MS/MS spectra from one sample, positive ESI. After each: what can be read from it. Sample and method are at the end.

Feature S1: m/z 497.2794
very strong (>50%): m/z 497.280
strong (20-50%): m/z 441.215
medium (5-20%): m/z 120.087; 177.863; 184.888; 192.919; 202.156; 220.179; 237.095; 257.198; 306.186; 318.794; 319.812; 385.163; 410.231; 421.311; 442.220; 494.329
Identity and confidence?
The ion is C28H43NaO4P+. Another ion of the same compound would help confirm this. Retention time: 455 s.

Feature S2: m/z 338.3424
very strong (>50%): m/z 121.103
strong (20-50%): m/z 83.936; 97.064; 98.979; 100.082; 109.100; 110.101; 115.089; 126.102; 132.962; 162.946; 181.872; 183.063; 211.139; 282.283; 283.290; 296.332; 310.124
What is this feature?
Tentative composition C22H44NO+. This scan alone may not settle the call. Some main peaks are unassigned, so the spectrum may be mixed. Retention time: 468 s.

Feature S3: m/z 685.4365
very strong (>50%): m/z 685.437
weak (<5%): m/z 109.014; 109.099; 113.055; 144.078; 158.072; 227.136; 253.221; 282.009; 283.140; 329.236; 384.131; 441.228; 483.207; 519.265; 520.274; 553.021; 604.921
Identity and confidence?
The ion is C42H63NaO4P+. Another ion of the same compound would help confirm this. Retention time: 458 s.

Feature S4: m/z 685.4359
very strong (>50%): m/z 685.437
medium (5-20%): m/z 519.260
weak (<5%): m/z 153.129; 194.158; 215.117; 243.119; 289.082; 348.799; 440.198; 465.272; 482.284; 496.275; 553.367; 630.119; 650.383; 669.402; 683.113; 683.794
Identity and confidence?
The ion is C42H63NaO4P+. Another ion of the same compound would help confirm this. Retention time: 457 s.

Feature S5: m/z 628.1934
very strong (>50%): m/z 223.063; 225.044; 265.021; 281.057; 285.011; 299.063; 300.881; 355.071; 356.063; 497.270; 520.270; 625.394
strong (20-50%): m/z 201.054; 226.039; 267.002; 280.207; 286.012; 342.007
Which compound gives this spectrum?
Tentative composition C27H34NO16+. This scan alone may not settle the call. Retention time: 460 s.
Peak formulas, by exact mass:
- m/z 355.071 C8H19O15+
- m/z 342.007 C12H8NO11+
- m/z 280.207 C20H26N+
- m/z 201.054 C12H9O3+

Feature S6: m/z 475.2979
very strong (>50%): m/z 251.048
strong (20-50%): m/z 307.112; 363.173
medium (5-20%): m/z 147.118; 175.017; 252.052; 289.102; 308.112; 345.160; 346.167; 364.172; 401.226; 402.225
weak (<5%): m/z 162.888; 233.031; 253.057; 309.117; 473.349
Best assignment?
Tentative composition C28H44O4P+. Retention time: 454 s.

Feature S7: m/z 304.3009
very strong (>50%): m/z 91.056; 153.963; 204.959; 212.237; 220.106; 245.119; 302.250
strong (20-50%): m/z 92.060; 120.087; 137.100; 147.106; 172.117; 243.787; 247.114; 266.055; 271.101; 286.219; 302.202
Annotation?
Tentatively Benzododecinium, CCCCCCCCCCCC[N+](C)(C)Cc1ccccc1 or a related isomer (C21H38N, [M]+). Some main peaks are unassigned, so the spectrum may be mixed. Retention time: 449 s.

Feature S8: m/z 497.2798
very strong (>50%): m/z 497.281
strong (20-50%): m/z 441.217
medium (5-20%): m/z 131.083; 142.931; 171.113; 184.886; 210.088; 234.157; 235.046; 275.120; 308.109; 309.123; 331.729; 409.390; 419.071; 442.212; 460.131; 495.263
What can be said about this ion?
The ion is C28H43NaO4P+. Another ion of the same compound would help confirm this. Retention time: 454 s.

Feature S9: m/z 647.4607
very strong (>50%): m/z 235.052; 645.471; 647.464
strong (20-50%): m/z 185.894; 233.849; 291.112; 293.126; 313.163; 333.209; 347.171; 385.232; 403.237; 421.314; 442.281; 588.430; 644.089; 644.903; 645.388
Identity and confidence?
The ion is C42H64O3P+. This scan alone may not settle the call. Some main peaks are unassigned, so the spectrum may be mixed. Retention time: 470 s.

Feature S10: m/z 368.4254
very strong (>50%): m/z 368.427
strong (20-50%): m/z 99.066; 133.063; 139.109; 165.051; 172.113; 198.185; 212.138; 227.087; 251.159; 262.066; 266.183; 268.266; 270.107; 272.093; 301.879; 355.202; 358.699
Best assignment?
Tentative composition C25H54N+. Some main peaks are unassigned, so the spectrum may be mixed. Retention time: 468 s.

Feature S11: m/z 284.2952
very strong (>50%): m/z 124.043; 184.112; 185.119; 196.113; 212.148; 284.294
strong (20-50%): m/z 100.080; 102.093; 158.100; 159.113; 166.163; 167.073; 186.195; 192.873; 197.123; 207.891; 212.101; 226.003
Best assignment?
Tentative composition C18H38NO+. Some main peaks are unassigned, so the spectrum may be mixed. Retention time: 452 s.

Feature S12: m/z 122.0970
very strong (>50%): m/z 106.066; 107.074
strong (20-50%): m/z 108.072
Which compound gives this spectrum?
[M+H]+ of C8H11N; best candidate, uncertain: N,N-Dimethylaniline, CN(C)c1ccccc1. Retention time: 469 s.
Peak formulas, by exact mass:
- m/z 106.066 C7H8N+ (CH4 lost)
Structure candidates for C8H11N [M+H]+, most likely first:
- N,N-Dimethylaniline, CN(C)c1ccccc1 (0.66)
- none of these (0.34)

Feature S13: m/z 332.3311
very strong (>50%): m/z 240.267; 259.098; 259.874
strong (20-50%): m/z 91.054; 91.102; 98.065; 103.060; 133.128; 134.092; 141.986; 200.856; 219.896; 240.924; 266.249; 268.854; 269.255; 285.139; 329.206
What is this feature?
Benzyl-dimethyl-tetradecylammonium, CCCCCCCCCCCCCC[N+](C)(C)Cc1ccccc1 or a close isomer (C23H42N, [M]+). Some main peaks are unassigned, so the spectrum may be mixed. Retention time: 457 s.

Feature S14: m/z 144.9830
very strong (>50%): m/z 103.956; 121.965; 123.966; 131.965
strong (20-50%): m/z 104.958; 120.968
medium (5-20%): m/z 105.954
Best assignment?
Likely inorganic or metal-containing ion. Retention time: 458 s.

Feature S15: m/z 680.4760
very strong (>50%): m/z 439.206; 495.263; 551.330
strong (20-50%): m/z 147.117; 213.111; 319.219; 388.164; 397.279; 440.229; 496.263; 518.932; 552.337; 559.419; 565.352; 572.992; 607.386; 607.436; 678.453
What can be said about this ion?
Tentative composition C42H67NO4P+. This scan alone may not settle the call. Retention time: 452 s.
Peak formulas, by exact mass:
- m/z 607.386 C38H56O4P+ (C4H11N lost)
- m/z 551.330 C34H48O4P+
- m/z 496.263 C29H39NO4P+
- m/z 495.263 C30H40O4P+
- m/z 440.229 C26H35NO3P+
- m/z 439.206 C26H32O4P+
- m/z 388.164 C21H27NO4P+
- m/z 147.117 C11H15+

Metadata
Acquired on: maXis
Preparation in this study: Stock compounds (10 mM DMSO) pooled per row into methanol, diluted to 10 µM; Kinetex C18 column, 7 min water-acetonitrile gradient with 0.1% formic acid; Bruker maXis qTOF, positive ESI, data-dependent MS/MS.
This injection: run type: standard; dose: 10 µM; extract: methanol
Data set: NIH Pharmacologically Active Library
MassIVE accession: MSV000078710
